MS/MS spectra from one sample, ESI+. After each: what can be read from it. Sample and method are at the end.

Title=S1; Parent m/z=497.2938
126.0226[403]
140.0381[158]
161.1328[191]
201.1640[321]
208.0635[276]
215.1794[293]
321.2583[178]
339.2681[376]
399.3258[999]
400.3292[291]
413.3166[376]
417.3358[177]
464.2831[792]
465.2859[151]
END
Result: [M+H-2H2O]+ of C27H48O8S; probably 5b-Cyprinol sulfate, CC(CCCC(CO)COS(=O)(=O)O)C1CCC2C3C(O)CC4CC(O)CCC4(C)C3CC(O)C12C or a near isomer. A better scan would help confirm this. Confidence 0.88. Retention time: 5.5 min.
Peaks: 161.1328 C12H17+; 201.1640 C15H21+; 215.1794 C16H23+; 321.2583 C24H33+; 339.2681 C24H35O+; 399.3258 C27H43O2+ (loss of H2O4S)

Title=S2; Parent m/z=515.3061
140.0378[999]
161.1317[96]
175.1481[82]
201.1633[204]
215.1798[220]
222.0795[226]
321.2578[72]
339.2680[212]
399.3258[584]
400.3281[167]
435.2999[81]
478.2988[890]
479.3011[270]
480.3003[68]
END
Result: Tentative composition C27H47O7S+. Retention time: 5.5 min.

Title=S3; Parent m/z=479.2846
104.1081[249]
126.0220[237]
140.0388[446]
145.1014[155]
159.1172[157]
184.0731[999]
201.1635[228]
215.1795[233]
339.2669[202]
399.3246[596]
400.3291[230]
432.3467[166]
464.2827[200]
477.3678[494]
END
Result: Fragments with one fitting formula: 159.1172 C12H15+, 145.1014 C11H13+. Retention time: 5.5 min.

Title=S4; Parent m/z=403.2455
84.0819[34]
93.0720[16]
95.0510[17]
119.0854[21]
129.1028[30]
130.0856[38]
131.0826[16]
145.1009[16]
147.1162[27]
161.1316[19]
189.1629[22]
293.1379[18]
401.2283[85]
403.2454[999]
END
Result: Fragments with one fitting formula: 129.1028 C6H13N2O+, 119.0854 C9H11+. Retention time: 5.6 min.

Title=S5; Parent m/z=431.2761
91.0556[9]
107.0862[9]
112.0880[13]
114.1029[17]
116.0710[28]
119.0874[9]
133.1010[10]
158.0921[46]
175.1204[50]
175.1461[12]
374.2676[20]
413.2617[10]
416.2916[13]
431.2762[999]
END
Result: The ion is C24H40NaO5+. A better scan would help confirm this. Retention time: 5.6 min.

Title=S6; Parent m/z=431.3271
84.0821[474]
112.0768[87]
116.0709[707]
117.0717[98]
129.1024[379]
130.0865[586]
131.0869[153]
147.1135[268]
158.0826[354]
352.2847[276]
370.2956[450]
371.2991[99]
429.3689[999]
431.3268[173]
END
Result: Tentative composition C26H43N2O3+. Retention time: 5.7 min.

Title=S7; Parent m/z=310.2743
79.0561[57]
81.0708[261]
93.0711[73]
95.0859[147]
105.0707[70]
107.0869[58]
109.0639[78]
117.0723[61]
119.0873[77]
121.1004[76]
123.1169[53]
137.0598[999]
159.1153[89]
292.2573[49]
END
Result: Tentative composition C19H36NO2+. This spectrum alone may not be enough to confirm it. Confidence 0.77. Retention time: 5.8 min.
Peaks: 81.0708 C6H9+; 95.0859 C7H11+; 105.0707 C8H9+; 123.1169 C9H15+; 137.0598 C8H9O2+

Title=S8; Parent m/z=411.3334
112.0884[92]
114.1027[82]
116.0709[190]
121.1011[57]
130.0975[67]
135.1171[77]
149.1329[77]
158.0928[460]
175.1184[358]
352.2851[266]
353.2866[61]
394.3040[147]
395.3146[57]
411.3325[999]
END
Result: A weak lead: FA 16:1 amide of arginine, C22H42N4O3, [M+H]+. Confidence 0.63. Retention time: 5.8 min.
Peaks: 114.1027 C5H12N3+; 116.0709 C5H10NO2+; 121.1011 C9H13+; 130.0975 C5H12N3O+; 135.1171 C10H15+; 149.1329 C11H17+; 158.0928 C6H12N3O2+; 175.1184 C6H15N4O2+; 352.2851 C21H38NO3+ (loss of CH5N3); 395.3146 C22H41N3O3+•; 411.3325 C22H43N4O3+ (precursor)

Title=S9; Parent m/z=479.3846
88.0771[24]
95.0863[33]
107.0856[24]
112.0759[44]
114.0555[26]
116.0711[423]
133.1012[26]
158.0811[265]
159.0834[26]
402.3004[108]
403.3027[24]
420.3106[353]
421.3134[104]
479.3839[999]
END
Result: Tentative composition C28H51N2O4+. Confidence 0.88. Retention time: 5.8 min.
Peaks: 95.0863 C7H11+; 107.0856 C8H11+; 112.0759 C6H10NO+; 114.0555 C5H8NO2+; 116.0711 C5H10NO2+; 133.1012 C10H13+; 158.0811 C7H12NO3+; 402.3004 C25H40NO3+ (loss of C3H11NO); 420.3106 C25H42NO4+ (loss of C3H9N); 479.3839 C28H51N2O4+ (precursor)

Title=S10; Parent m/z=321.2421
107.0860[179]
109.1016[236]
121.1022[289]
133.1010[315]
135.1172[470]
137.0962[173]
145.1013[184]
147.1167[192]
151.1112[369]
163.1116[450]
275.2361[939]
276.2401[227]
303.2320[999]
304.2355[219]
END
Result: Tentatively 12,15-Epoxy-13,14-dimethyloctadeca-12,14,16-trienoic acid, CC=Cc1oc(CCCCCCCCCCC(=O)O)c(C)c1C or a related isomer (C20H32O3, [M+H]+). Confidence 0.56. Retention time: 6.0 min.
Candidates for C20H32O3 [M+H]+, with the chance of each: 12,15-Epoxy-13,14-dimethyloctadeca-12,14,16-trienoic acid, CC=Cc1oc(CCCCCCCCCCC(=O)O)c(C)c1C 0.56; 6-Oxocativic acid, CC1=CC(=O)C2C(C)(C)CCCC2(C)C1CCC(C)CC(=O)O 0.06; none of these 0.38
Peaks: 107.0860 C8H11+; 109.1016 C8H13+; 121.1022 C9H13+; 133.1010 C10H13+; 135.1172 C10H15+; 137.0962 C9H13O+; 145.1013 C11H13+; 147.1167 C11H15+; 151.1112 C10H15O+; 163.1116 C11H15O+; 303.2320 C20H31O2+ (loss of H2O)

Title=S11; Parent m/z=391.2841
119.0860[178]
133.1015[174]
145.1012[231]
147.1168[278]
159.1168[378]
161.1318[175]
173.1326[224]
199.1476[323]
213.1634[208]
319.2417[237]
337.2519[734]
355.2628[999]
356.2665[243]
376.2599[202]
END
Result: Likely formula C24H38O4 ([M+H]+, ion C24H39O4+). Retention time: 6.0 min.

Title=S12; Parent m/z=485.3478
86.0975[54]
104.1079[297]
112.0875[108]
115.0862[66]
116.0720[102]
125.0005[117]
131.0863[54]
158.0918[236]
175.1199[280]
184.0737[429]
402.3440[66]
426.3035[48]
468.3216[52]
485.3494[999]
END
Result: Neutral losses: NH3 to 468.3216. Fragments with one fitting formula: 131.0863 C10H11+, 112.0875 C5H10N3+. Retention time: 6.0 min.

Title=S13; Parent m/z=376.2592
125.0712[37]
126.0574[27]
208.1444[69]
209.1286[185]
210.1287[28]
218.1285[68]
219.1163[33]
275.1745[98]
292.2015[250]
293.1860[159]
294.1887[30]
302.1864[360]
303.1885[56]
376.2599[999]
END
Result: Likely CC(C)(C)C(=O)Nc1cc(NC(=O)C(C)(C)C)cc(NC(=O)C(C)(C)C)c1 (C21H33N3O3, [M+H]+). Class: Benzene and substituted derivatives. Confidence 0.70. Retention time: 6.0 min.
Candidates for C21H33N3O3 [M+H]+, with the chance of each: CC(C)(C)C(=O)Nc1cc(NC(=O)C(C)(C)C)cc(NC(=O)C(C)(C)C)c1 0.70; none of these 0.30
Peaks: 125.0712 C6H9N2O+; 208.1444 C11H18N3O+; 209.1286 C11H17N2O2+; 218.1285 C12H16N3O+; 293.1860 C16H25N2O3+ (loss of C5H9N); 302.1864 C17H24N3O2+ (loss of C4H10O); 376.2599 C21H34N3O3+ (precursor)

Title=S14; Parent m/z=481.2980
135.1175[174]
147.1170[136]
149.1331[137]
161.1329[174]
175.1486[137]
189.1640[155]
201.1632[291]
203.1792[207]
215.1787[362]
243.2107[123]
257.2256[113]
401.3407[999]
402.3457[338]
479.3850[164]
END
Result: Likely formula C27H48O7S ([M+H-2H2O]+, ion C27H45O5S+). Retention time: 6.0 min.

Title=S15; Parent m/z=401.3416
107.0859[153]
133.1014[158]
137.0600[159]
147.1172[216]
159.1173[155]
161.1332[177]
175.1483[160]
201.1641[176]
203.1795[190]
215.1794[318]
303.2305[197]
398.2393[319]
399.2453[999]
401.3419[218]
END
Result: The ion is C27H45O2+. Confidence 0.99. Retention time: 6.1 min.
Candidates, with the chance of each: CC(CCCC(CO)CO)C1CCC2C3C(O)CC4CC(O)CCC4(C)C3CCC12C as [M+H-2H2O]+ 0.07; 3beta-Hydroxy-5beta-cholestan-26-oic acid, CC(CCCC(C)C1CCC2C3CCC4CC(O)CCC4(C)C3CCC12C)C(=O)O as [M+H-H2O]+ 0.03; CC(CCCC(CO)CO)C1CCC2C3CCC4CC(O)CCC4(C)C3CC(O)C12C as [M+H-2H2O]+ (in silico) 0.03; none of these 0.87
Peaks: 107.0859 C8H11+; 133.1014 C10H13+; 137.0600 C8H9O2+; 147.1172 C11H15+; 159.1173 C12H15+; 161.1332 C12H17+; 175.1483 C13H19+; 201.1641 C15H21+; 203.1795 C15H23+; 215.1794 C16H23+; 401.3419 C27H45O2+ (precursor)

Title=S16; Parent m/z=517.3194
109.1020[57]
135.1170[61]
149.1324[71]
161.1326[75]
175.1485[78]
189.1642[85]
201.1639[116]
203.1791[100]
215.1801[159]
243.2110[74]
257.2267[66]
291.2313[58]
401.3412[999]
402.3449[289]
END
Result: Likely formula C27H48O7S ([M+H]+, ion C27H49O7S+). Retention time: 6.1 min.

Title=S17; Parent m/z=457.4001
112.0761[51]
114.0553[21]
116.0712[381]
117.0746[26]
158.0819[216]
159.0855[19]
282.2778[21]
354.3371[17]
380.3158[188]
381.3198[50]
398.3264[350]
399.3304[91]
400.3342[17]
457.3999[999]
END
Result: Neutral losses: C3H9N to 398.3264. Candidate ion formulas, none certain: C26H53N2O4+ 0.85. Top candidate: [M+H]+ of C26H52N2O4. Under C26H53N2O4+: main product ions: 398.3264 C23H44NO4+, 380.3158 C23H42NO3+, 354.3371 C22H44NO2+, 158.0819 C7H12NO3+, 116.0712 C5H10NO2+, 114.0553 C5H8NO2+, 112.0761 C6H10NO+. Retention time: 6.1 min.

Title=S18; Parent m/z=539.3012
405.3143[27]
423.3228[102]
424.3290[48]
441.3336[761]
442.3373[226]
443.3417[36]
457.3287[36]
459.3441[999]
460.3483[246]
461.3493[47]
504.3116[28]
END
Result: Likely formula C27H48O7S ([M+Na]+, ion C27H48NaO7S+). Class: Steroids and steroid derivatives. Confidence 0.87. Retention time: 6.1 min.
Peaks: 441.3336 C27H46NaO3+ (loss of H2O4S); 459.3441 C27H48NaO4+ (loss of SO3)

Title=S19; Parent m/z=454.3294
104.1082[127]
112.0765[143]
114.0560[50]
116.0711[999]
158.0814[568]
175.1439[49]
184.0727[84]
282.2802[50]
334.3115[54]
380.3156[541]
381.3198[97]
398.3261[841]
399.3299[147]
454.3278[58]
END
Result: Probably LPC O-14:0, C22H48NO6P, as [M+H]+. Confidence 0.75. Retention time: 6.1 min.
Peaks: 104.1082 C5H14NO+; 112.0765 C6H10NO+; 114.0560 C5H8NO2+; 116.0711 C5H10NO2+; 158.0814 C7H12NO3+; 282.2802 C18H36NO+; 454.3278 C22H49NO6P+ (precursor)

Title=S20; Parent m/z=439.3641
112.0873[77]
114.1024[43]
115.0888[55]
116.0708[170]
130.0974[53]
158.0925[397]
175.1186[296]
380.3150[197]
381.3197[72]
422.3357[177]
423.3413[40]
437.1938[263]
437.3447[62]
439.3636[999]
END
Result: Probably FA 18:1 amide of arginine, C24H46N4O3, as [M+H]+. Confidence 0.83. Retention time: 6.2 min.
Peaks: 112.0873 C5H10N3+; 114.1024 C5H12N3+; 116.0708 C5H10NO2+; 130.0974 C5H12N3O+; 158.0925 C6H12N3O2+; 175.1186 C6H15N4O2+; 380.3150 C21H40N4O2+•; 439.3636 C24H47N4O3+ (precursor)

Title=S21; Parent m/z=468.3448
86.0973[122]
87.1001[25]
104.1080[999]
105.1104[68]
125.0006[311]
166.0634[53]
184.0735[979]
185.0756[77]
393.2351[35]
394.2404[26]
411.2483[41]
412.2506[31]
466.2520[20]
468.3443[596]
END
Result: A weak lead: LPC O-15:0, C23H50NO6P, [M+H]+. Confidence 0.61. Retention time: 6.4 min.
Peaks: 86.0973 C5H12N+; 104.1080 C5H14NO+; 125.0006 C2H6O4P+; 166.0634 C5H13NO3P+; 184.0735 C5H15NO4P+; 468.3443 C23H51NO6P+ (precursor)

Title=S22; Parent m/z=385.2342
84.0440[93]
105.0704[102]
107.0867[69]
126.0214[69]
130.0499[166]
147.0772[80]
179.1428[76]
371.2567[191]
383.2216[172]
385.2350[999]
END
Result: Tentative composition C22H34NaO4+. A better scan would help confirm this. Retention time: 6.5 min.

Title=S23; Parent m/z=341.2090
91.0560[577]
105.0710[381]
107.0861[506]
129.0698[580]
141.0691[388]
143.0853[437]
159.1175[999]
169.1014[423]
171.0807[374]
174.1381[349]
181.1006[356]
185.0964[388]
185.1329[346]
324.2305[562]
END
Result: Tentative composition C20H30NaO3+. Confidence 0.84. Retention time: 6.6 min.
Peaks: 105.0710 C8H9+; 107.0861 C8H11+; 129.0698 C10H9+; 143.0853 C11H11+; 159.1175 C12H15+; 169.1014 C13H13+; 171.0807 C12H11O+; 185.0964 C13H13O+; 185.1329 C14H17+

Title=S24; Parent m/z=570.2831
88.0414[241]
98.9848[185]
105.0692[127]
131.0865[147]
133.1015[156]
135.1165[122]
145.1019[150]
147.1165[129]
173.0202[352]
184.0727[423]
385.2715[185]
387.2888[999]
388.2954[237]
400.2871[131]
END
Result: Tentative composition C28H45NO9P+. Retention time: 6.6 min.

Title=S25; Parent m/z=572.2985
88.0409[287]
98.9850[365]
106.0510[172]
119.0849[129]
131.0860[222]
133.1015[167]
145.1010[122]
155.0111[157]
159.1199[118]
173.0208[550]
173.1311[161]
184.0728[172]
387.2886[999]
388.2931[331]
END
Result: The ion is C28H47NO9P+. Confidence 0.98. Retention time: 6.6 min.
Peaks: 98.9850 H4O4P+; 106.0510 C3H8NO3+; 119.0849 C9H11+; 131.0860 C10H11+; 133.1015 C10H13+; 145.1010 C11H13+; 155.0111 C3H8O5P+; 173.0208 C3H10O6P+; 184.0728 C5H15NO4P+

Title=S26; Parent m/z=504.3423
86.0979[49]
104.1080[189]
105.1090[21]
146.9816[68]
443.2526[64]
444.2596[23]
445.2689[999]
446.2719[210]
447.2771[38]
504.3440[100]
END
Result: A weak lead: LPC O-16:0, C24H52NO6P, [M+Na]+. Confidence 0.62. Retention time: 6.7 min.
Peaks: 104.1080 C5H14NO+; 146.9816 C2H5NaO4P+; 445.2689 C21H43NaO6P+ (loss of C3H9N); 504.3440 C24H52NNaO6P+ (precursor)

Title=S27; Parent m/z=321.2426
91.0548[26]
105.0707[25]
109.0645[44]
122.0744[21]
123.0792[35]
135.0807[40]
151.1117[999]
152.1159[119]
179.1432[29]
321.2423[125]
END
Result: Likely formula C20H32O3 ([M+H]+, ion C20H33O3+). Confidence 0.87. Retention time: 6.8 min.
Candidates for C20H32O3 [M+H]+, with the chance of each: 11-(3,4-dimethyl-5-propylfuran-2-yl)undec-10-enoic acid, CCCc1oc(C=CCCCCCCCCC(=O)O)c(C)c1C 0.58; none of these 0.42
Peaks: 109.0645 C7H9O+; 135.0807 C9H11O+; 151.1117 C10H15O+; 321.2423 C20H33O3+ (precursor)

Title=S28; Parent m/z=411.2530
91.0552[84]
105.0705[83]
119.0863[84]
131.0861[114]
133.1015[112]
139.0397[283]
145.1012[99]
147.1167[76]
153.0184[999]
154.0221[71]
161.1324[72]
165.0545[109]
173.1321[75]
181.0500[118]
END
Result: Tentatively CCC=CCC=CCC=CCC=CCC=CCCCC(=O)c1c(O)cc(O)cc1O or a related isomer (C26H34O4, [M+H]+). Confidence 0.52. Retention time: 6.8 min.
Candidates, with the chance of each: CCC=CCC=CCC=CCC=CCC=CCCCC(=O)c1c(O)cc(O)cc1O as [M+H]+ 0.37; CCCC(O)CC=CCC=CCC=CCC=CCCCC(=O)c1c(O)cc(O)cc1O as [M+H-H2O]+ 0.03; none of these 0.60
Peaks: 91.0552 C7H7+; 105.0705 C8H9+; 119.0863 C9H11+; 131.0861 C10H11+; 133.1015 C10H13+; 139.0397 C7H7O3+; 145.1012 C11H13+; 147.1167 C11H15+; 153.0184 C7H5O4+; 161.1324 C12H17+; 165.0545 C9H9O3+; 173.1321 C13H17+; 181.0500 C9H9O4+

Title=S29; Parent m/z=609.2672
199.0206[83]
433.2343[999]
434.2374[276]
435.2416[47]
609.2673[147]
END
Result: Likely formula C32H42O10 ([M+Na]+, ion C32H42NaO10+). Retention time: 6.8 min.

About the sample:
Sample origin: Kyphosus cinerascens
MS platform: maXis
Preparation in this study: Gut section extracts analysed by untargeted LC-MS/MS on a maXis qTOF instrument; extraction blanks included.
Setting: wild-caught
Treatment: wild diet
Material: gut (foregut or midgut)
Data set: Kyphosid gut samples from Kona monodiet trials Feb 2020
Tags: fish, seaweed, digestion, metabolomics
